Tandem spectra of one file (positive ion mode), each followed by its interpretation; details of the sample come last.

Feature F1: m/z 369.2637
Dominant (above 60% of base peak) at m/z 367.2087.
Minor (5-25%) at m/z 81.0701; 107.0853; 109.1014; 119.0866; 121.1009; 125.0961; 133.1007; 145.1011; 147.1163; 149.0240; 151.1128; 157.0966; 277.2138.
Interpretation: Ion formula probably C21H37O5+. This scan alone may not settle the call. Much of the strong signal is not assigned to this ion. RT = 4.5 min

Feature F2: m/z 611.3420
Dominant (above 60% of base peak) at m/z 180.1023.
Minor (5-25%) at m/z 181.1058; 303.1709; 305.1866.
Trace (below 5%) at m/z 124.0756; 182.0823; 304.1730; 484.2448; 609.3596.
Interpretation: C33H47N4O7+; most likely C33H46N4O7 as [M+H]+. No structure assigned. Class: Tetrapyrroles and derivatives. RT = 4.5 min.
Annotated peaks: m/z 180.1023 C10H14NO2+; m/z 303.1709 C17H23N2O3+; m/z 305.1866 C17H25N2O3+

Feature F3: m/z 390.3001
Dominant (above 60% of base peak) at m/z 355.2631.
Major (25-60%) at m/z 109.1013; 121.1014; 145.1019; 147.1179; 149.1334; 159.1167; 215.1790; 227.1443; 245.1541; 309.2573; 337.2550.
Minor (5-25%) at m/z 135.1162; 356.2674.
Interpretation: C24H40NO3+; most likely C24H39NO3 as [M+H]+. No structure assigned. Class: Steroids and steroid derivatives. RT = 4.5 min.
Annotated peaks: m/z 109.1013 C8H13+; m/z 121.1014 C9H13+; m/z 135.1162 C10H15+; m/z 145.1019 C11H13+; m/z 147.1179 C11H15+; m/z 149.1334 C11H17+; m/z 159.1167 C12H15+; m/z 215.1790 C16H23+; m/z 245.1541 C16H21O2+; m/z 309.2573 C23H33+ (CH7NO3 lost); m/z 337.2550 C24H33O+ (2 H2O + NH3 lost); m/z 355.2631 C24H35O2+ (H2O + NH3 lost)
Chance of each structure: 0.08 CC(CCC(=O)O)C1CCC2C3CCC4CC(N)CCC4(C)C3CC(=O)C12C as [M+H]+ (in silico); 0.05 CC(CCC(=O)O)C1CCC2C3CCC4CCCC(N)C4(C)C3CC(=O)C12C as [M+H]+; 0.03 CC(C=CC(=O)O)C1CCC2C3CCC4CCCCC4(C)C3CC(=O)C12C as [M+NH4]+; 0.84 other

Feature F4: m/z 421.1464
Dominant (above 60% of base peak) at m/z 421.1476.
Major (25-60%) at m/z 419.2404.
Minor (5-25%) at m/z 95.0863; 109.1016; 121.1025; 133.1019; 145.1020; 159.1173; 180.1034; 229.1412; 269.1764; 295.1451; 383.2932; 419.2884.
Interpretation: C19H26NaO9+; most likely C19H26O9 as [M+Na]+. No structure assigned. This ion alone may not settle the call. RT = 4.5 min.
Annotated peaks: m/z 95.0863 C7H11+; m/z 109.1016 C8H13+; m/z 121.1025 C9H13+; m/z 133.1019 C10H13+; m/z 145.1020 C11H13+; m/z 159.1173 C12H15+; m/z 269.1764 C15H25O4+; m/z 421.1476 C19H26NaO9+ precursor

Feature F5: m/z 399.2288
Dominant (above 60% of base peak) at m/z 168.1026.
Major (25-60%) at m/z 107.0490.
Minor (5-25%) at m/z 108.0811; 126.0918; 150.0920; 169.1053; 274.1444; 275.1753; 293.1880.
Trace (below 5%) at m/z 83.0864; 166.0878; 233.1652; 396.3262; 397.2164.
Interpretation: C23H31N2O4+; most likely C23H30N2O4 as [M+H]+. No structure assigned. RT = 4.5 min.
Annotated peaks: m/z 83.0864 C6H11+; m/z 107.0490 C7H7O+; m/z 108.0811 C7H10N+; m/z 126.0918 C7H12NO+; m/z 150.0920 C9H12NO+; m/z 168.1026 C9H14NO2+; m/z 233.1652 C14H21N2O+; m/z 274.1444 C16H20NO3+; m/z 275.1753 C16H23N2O2+

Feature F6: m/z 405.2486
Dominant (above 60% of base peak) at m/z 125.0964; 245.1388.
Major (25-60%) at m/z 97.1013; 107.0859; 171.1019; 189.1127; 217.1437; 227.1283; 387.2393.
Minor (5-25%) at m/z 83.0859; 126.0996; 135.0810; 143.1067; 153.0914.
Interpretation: Ion formula probably C20H37O8+. RT = 4.7 min.
Annotated peaks: m/z 83.0859 C6H11+; m/z 97.1013 C7H13+; m/z 107.0859 C8H11+; m/z 125.0964 C8H13O+; m/z 135.0810 C9H11O+; m/z 143.1067 C8H15O2+; m/z 153.0914 C9H13O2+; m/z 171.1019 C9H15O3+; m/z 189.1127 C9H17O4+; m/z 217.1437 C11H21O4+; m/z 227.1283 C12H19O4+; m/z 245.1388 C12H21O5+; m/z 387.2393 C20H35O7+ (H2O lost)

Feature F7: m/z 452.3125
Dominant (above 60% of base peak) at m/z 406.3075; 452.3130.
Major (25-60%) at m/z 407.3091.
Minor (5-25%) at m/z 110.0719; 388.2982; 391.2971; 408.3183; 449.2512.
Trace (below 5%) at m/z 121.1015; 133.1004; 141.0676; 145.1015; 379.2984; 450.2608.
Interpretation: C24H42N3O5+; most likely C24H41N3O5 as [M+H]+. No structure assigned. RT = 4.7 min.
Annotated peaks: m/z 110.0719 C5H8N3+; m/z 121.1015 C9H13+; m/z 133.1004 C10H13+; m/z 141.0676 C6H9N2O2+; m/z 145.1015 C11H13+; m/z 379.2984 C22H39N2O3+ (C2H3NO2 lost); m/z 388.2982 C23H38N3O2+ (CH2O2 + H2O lost); m/z 391.2971 C23H39N2O3+ (CH3NO2 lost); m/z 406.3075 C23H40N3O3+ (CH2O2 lost); m/z 452.3130 C24H42N3O5+ precursor
Chance of each structure for C24H41N3O5 [M+H]+: 0.17 O=C(O)CCCCCCCCCCCCCCCCC(=O)NC(Cc1cnc[nH]1)C(=O)O (in silico); 0.83 other

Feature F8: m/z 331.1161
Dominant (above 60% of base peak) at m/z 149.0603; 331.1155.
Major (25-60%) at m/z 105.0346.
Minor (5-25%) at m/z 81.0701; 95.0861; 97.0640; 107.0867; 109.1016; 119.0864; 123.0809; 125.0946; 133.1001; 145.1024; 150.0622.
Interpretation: C18H19O6+; most likely C18H18O6 as [M+H]+. No structure assigned. This scan alone may not settle the call. RT = 4.8 min.
Annotated peaks: m/z 81.0701 C6H9+; m/z 95.0861 C7H11+; m/z 97.0640 C6H9O+; m/z 105.0346 C7H5O+; m/z 107.0867 C8H11+; m/z 109.1016 C8H13+; m/z 119.0864 C9H11+; m/z 123.0809 C8H11O+; m/z 133.1001 C10H13+; m/z 145.1024 C11H13+; m/z 149.0603 C9H9O2+; m/z 331.1155 C18H19O6+ precursor
Chance of each structure for C18H18O6 [M+H]+: 0.09 O=C(OCCOOCCOC(=O)c1ccccc1)c1ccccc1 (in silico); 0.03 O=C(OCCOCCOC(=O)c1ccccc1O)c1ccccc1 (in silico); 0.88 other

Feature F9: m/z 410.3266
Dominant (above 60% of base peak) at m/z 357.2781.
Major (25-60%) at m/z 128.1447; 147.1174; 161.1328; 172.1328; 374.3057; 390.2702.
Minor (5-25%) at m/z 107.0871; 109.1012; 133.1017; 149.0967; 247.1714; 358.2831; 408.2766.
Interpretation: C24H44NO4+; most likely C24H43NO4 as [M+H]+. No structure assigned. Class: Steroids and steroid derivatives. RT = 4.8 min.
Annotated peaks: m/z 107.0871 C8H11+; m/z 109.1012 C8H13+; m/z 128.1447 C8H18N+; m/z 133.1017 C10H13+; m/z 147.1174 C11H15+; m/z 149.0967 C10H13O+; m/z 161.1328 C12H17+; m/z 172.1328 C9H18NO2+; m/z 357.2781 C24H37O2+ (2 H2O + NH3 lost); m/z 374.3057 C24H40NO2+ (2 H2O lost)
Chance of each structure: 0.07 CC(CCCO)C1CCC2C3C(O)CC4(N)CC(O)CCC4(C)C3CC(O)C12C as [M+H]+; 0.03 Hyodeoxycholic acid, CC(CCC(=O)O)C1CCC2C3CC(O)C4CC(O)CCC4(C)C3CCC12C as [M+NH4]+; 0.03 CC(CCC(=O)O)C1CCC2C3CCC4CC(O)CCC4(C)C3C(O)CC12C as [M+NH4]+; 0.87 other

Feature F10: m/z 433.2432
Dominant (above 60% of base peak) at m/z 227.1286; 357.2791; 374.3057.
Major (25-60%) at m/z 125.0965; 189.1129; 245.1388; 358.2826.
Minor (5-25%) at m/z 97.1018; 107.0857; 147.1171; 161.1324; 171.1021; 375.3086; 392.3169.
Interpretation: Composition C21H37O9+; not identified further. Class: Glycerolipids. This scan alone may not settle the call. RT = 4.8 min.
Annotated peaks: m/z 97.1018 C7H13+; m/z 107.0857 C8H11+; m/z 125.0965 C8H13O+; m/z 147.1171 C11H15+; m/z 161.1324 C12H17+; m/z 171.1021 C9H15O3+; m/z 189.1129 C9H17O4+; m/z 227.1286 C12H19O4+; m/z 245.1388 C12H21O5+

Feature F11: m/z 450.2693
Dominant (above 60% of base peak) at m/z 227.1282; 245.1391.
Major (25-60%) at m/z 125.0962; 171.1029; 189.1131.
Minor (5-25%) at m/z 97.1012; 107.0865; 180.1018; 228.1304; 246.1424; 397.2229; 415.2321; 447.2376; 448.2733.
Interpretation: Ion formula probably C21H40NO9+. RT = 4.8 min.
Annotated peaks: m/z 97.1012 C7H13+; m/z 107.0865 C8H11+; m/z 125.0962 C8H13O+; m/z 171.1029 C9H15O3+; m/z 180.1018 C10H14NO2+; m/z 189.1131 C9H17O4+; m/z 227.1282 C12H19O4+; m/z 245.1391 C12H21O5+; m/z 397.2229 C21H33O7+ (2 H2O + NH3 lost); m/z 415.2321 C21H35O8+ (H2O + NH3 lost)

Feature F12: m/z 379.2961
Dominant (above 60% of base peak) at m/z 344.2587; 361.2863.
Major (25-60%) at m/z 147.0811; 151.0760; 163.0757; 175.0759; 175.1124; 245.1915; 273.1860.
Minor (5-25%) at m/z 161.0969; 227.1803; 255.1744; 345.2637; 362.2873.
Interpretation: C22H39N2O3+; most likely C22H38N2O3 as [M+H]+. No structure assigned. RT = 4.8 min.
Annotated peaks: m/z 147.0811 C10H11O+; m/z 151.0760 C9H11O2+; m/z 161.0969 C11H13O+; m/z 163.0757 C10H11O2+; m/z 175.0759 C11H11O2+; m/z 175.1124 C12H15O+; m/z 245.1915 C17H25O+; m/z 344.2587 C22H34NO2+ (H2O + NH3 lost); m/z 361.2863 C22H37N2O2+ (H2O lost)

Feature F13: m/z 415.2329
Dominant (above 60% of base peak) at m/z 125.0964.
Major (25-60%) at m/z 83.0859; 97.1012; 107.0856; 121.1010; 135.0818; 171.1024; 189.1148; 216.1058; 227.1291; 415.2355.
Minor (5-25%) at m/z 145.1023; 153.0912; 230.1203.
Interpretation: Composition C21H35O8+; not identified further. This scan alone may not settle the call. RT = 4.9 min.
Annotated peaks: m/z 83.0859 C6H11+; m/z 97.1012 C7H13+; m/z 107.0856 C8H11+; m/z 121.1010 C9H13+; m/z 125.0964 C8H13O+; m/z 135.0818 C9H11O+; m/z 145.1023 C11H13+; m/z 153.0912 C9H13O2+; m/z 171.1024 C9H15O3+; m/z 189.1148 C9H17O4+; m/z 227.1291 C12H19O4+; m/z 415.2355 C21H35O8+ precursor

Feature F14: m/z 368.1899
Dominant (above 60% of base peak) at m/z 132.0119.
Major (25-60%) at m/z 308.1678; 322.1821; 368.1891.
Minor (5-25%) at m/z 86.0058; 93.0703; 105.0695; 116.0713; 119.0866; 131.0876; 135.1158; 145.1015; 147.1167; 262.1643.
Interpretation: C19H30NO4S+; most likely C19H29NO4S as [M+H]+. No structure assigned. RT = 4.9 min.
Annotated peaks: m/z 86.0058 C3H4NS+; m/z 93.0703 C7H9+; m/z 105.0695 C8H9+; m/z 116.0713 C5H10NO2+; m/z 119.0866 C9H11+; m/z 131.0876 C10H11+; m/z 132.0119 C4H6NO2S+; m/z 135.1158 C10H15+; m/z 145.1015 C11H13+; m/z 147.1167 C11H15+; m/z 262.1643 C16H24NS+; m/z 308.1678 C17H26NO2S+ (C2H4O2 lost); m/z 322.1821 C18H28NO2S+ (CH2O2 lost); m/z 368.1891 C19H30NO4S+ precursor

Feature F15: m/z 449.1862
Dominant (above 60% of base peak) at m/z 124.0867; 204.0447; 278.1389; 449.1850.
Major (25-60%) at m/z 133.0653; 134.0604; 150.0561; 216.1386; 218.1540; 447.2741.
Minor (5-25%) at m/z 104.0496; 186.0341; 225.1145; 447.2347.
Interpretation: No confident match or formula. RT = 4.9 min

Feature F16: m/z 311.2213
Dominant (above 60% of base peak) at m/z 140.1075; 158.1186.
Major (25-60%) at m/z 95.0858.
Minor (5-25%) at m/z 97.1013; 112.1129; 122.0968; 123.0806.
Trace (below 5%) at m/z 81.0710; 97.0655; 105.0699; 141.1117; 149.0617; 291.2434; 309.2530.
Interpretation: Ion formula probably C18H31O4+. Much of the strong signal is not assigned to this ion. RT = 4.9 min

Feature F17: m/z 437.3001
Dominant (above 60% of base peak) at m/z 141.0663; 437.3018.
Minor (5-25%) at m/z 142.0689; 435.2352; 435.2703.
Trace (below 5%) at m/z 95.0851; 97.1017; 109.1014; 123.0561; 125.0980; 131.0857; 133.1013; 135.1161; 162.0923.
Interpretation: Formula candidates: C24H41N2O5+, score 0.55. Top candidate: [M+H]+ of C24H40N2O5. If C24H41N2O5+: main product ions: 141.0663 C6H9N2O2+, 125.0980 C8H13O+, 123.0561 C6H7N2O+. RT = 4.9 min

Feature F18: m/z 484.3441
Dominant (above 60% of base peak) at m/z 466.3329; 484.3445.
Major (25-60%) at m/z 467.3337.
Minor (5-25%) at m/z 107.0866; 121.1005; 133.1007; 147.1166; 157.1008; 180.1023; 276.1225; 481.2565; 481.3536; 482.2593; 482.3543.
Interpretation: C30H46NO4+; most likely C30H45NO4 as [M+H]+. No structure assigned. This scan alone may not settle the call. RT = 4.9 min.
Annotated peaks: m/z 107.0866 C8H11+; m/z 121.1005 C9H13+; m/z 133.1007 C10H13+; m/z 147.1166 C11H15+; m/z 157.1008 C12H13+; m/z 180.1023 C10H14NO2+; m/z 276.1225 C15H18NO4+; m/z 466.3329 C30H44NO3+ (H2O lost); m/z 484.3445 C30H46NO4+ precursor

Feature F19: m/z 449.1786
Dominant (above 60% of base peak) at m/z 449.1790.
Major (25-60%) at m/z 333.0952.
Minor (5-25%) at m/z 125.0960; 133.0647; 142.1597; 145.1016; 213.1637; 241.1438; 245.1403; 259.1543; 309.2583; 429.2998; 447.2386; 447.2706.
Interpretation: Small ions: 142.1597 C9H20N+. RT = 5.0 min

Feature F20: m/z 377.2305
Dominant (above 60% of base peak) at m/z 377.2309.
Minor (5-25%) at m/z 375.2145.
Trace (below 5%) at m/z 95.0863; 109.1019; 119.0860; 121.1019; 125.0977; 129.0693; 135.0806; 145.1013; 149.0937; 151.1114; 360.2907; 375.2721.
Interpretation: Small ions: 121.1019 C9H13+, 109.1019 C8H13+, 95.0863 C7H11+. RT = 5.1 min

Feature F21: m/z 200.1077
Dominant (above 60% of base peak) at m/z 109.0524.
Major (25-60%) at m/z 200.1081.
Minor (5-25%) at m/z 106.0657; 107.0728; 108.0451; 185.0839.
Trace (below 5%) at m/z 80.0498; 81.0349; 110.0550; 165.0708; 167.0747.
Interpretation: Tentatively 3-(4-methylanilino)phenol, Cc1ccc(Nc2cccc(O)c2)cc1 or a related isomer (C13H13NO, [M+H]+). Class: Benzene and substituted derivatives. RT = 5.1 min.
Annotated peaks: m/z 106.0657 C7H8N+ (C6H6O lost); m/z 108.0451 C6H6NO+ (C7H8 lost); m/z 200.1081 C13H14NO+ precursor

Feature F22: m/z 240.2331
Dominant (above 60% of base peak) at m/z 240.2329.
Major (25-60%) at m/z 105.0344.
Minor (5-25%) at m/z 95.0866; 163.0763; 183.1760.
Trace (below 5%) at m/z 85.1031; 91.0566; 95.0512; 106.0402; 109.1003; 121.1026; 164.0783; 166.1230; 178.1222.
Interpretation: Composition C15H30NO+; not identified further. This scan alone may not settle the call. RT = 5.1 min

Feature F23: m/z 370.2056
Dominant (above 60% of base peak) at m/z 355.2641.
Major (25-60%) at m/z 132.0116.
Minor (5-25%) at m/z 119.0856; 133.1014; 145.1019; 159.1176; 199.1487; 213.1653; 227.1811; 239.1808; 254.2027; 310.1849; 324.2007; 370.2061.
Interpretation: Ion formula probably C19H32NO4S+. RT = 5.2 min.
Annotated peaks: m/z 119.0856 C9H11+; m/z 132.0116 C4H6NO2S+; m/z 133.1014 C10H13+; m/z 145.1019 C11H13+; m/z 159.1176 C12H15+; m/z 199.1487 C15H19+; m/z 213.1653 C16H21+; m/z 227.1811 C17H23+; m/z 239.1808 C18H23+; m/z 310.1849 C17H28NO2S+ (C2H4O2 lost); m/z 324.2007 C18H30NO2S+ (CH2O2 lost); m/z 370.2061 C19H32NO4S+ precursor

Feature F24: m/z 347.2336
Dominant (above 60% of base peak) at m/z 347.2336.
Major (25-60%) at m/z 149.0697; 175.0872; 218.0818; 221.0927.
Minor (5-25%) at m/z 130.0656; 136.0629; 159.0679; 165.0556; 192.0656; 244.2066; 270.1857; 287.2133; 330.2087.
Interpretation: Composition C20H31N2O3+; not identified further. This scan alone may not settle the call. RT = 5.2 min.
Annotated peaks: m/z 130.0656 C9H8N+; m/z 165.0556 C9H9O3+; m/z 175.0872 C10H11N2O+; m/z 192.0656 C10H10NO3+; m/z 218.0818 C12H12NO3+; m/z 221.0927 C11H13N2O3+; m/z 244.2066 C17H26N+; m/z 270.1857 C18H24NO+ (C2H7NO2 lost); m/z 287.2133 C18H27N2O+ (C2H4O2 lost); m/z 330.2087 C20H28NO3+ (NH3 lost); m/z 347.2336 C20H31N2O3+ precursor

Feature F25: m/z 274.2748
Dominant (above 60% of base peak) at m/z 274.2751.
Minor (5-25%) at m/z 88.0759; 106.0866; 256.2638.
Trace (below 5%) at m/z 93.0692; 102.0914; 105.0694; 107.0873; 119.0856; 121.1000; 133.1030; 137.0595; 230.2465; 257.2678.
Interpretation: Tentatively Lauryldiethanolamine, CCCCCCCCCCCCN(CCO)CCO or a related isomer (C16H35NO2, [M+H]+). RT = 5.2 min.
Annotated peaks: m/z 88.0759 C4H10NO+; m/z 93.0692 C7H9+; m/z 102.0914 C5H12NO+; m/z 106.0866 C4H12NO2+; m/z 121.1000 C9H13+; m/z 230.2465 C14H32NO+ (C2H4O lost); m/z 256.2638 C16H34NO+ (H2O lost); m/z 274.2751 C16H36NO2+ precursor
Chance of each structure: 0.69 Lauryldiethanolamine, CCCCCCCCCCCCN(CCO)CCO as [M+H]+; 0.09 Palmitic acid, CCCCCCCCCCCCCCCC(=O)O as [M+NH4]+; 0.22 other

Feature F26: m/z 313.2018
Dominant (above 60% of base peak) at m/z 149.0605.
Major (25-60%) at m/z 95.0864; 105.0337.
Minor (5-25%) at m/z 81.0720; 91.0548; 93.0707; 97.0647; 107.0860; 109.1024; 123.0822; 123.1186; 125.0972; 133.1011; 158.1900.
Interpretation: Ion formula probably C17H29O5+. RT = 5.2 min.
Annotated peaks: m/z 91.0548 C7H7+; m/z 93.0707 C7H9+; m/z 95.0864 C7H11+; m/z 97.0647 C6H9O+; m/z 105.0337 C7H5O+; m/z 107.0860 C8H11+; m/z 109.1024 C8H13+; m/z 123.0822 C8H11O+; m/z 123.1186 C9H15+; m/z 125.0972 C8H13O+; m/z 133.1011 C10H13+; m/z 149.0605 C9H9O2+
Chance of each structure for C17H28O5 [M+H]+: 0.06 Methynolide, CCC1OC(=O)C(C)C(O)C(C)CC(C)C(=O)C=CC1(C)O; 0.04 Dihydrobotrydial, CC(=O)OC1CC(C)C2C(O)OCC3(C)CC(C)(C)C1C23O; 0.03 Neomethynolide, CC1CC(C)C(O)C(C)C(=O)OC(C(C)O)C(C)C=CC1=O; 0.87 other

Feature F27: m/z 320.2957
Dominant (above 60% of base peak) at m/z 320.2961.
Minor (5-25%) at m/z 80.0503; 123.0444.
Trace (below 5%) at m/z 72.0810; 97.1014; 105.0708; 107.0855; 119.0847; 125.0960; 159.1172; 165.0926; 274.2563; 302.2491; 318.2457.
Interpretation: C21H38NO+; most likely C21H38NO as [M]+. No structure assigned. Class: Pyridines and derivatives. This scan alone may not settle the call. RT = 5.3 min.
Annotated peaks: m/z 72.0810 C4H10N+; m/z 80.0503 C5H6N+; m/z 97.1014 C7H13+; m/z 105.0708 C8H9+; m/z 107.0855 C8H11+; m/z 119.0847 C9H11+; m/z 125.0960 C8H13O+; m/z 159.1172 C12H15+; m/z 274.2563 C19H32N+ (C2H6O lost); m/z 320.2961 C21H38NO+ precursor
Chance of each structure for C21H38NO [M]+: 0.15 16-pyridin-1-ium-1-ylhexadecan-1-ol, OCCCCCCCCCCCCCCCC[n+]1ccccc1; 0.85 other

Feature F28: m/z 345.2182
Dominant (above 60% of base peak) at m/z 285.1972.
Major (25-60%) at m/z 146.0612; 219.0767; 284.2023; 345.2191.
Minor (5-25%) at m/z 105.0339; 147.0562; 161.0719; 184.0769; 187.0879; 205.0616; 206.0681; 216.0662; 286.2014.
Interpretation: C20H29N2O3+; most likely C20H28N2O3 as [M+H]+. No structure assigned. RT = 5.3 min.
Annotated peaks: m/z 105.0339 C7H5O+; m/z 146.0612 C9H8NO+; m/z 147.0562 C8H7N2O+; m/z 161.0719 C9H9N2O+; m/z 184.0769 C12H10NO+; m/z 187.0879 C11H11N2O+; m/z 205.0616 C10H9N2O3+; m/z 216.0662 C12H10NO3+; m/z 219.0767 C11H11N2O3+; m/z 284.2023 C19H26NO+ (CH3NO2 lost); m/z 285.1972 C18H25N2O+ (C2H4O2 lost); m/z 345.2191 C20H29N2O3+ precursor

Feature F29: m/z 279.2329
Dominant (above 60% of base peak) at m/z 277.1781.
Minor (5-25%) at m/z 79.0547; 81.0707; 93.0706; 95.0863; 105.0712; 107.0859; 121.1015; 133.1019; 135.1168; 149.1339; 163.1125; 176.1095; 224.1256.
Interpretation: Ion formula probably C18H31O2+. RT = 5.3 min.
Annotated peaks: m/z 79.0547 C6H7+; m/z 81.0707 C6H9+; m/z 93.0706 C7H9+; m/z 95.0863 C7H11+; m/z 105.0712 C8H9+; m/z 107.0859 C8H11+; m/z 121.1015 C9H13+; m/z 133.1019 C10H13+; m/z 135.1168 C10H15+; m/z 149.1339 C11H17+; m/z 163.1125 C11H15O+

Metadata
Species: Homo sapiens
Instrument: impact
This injection: material: feces; extract: methanol-water (1:1); clinical group: healthy; method: C18 reverse phase, positive ESI, Bruker Maxis Impact
Data set: SEED Grants - - Fecal
Tags: GNPS, SEED Grants, Metabolomics, Fecal
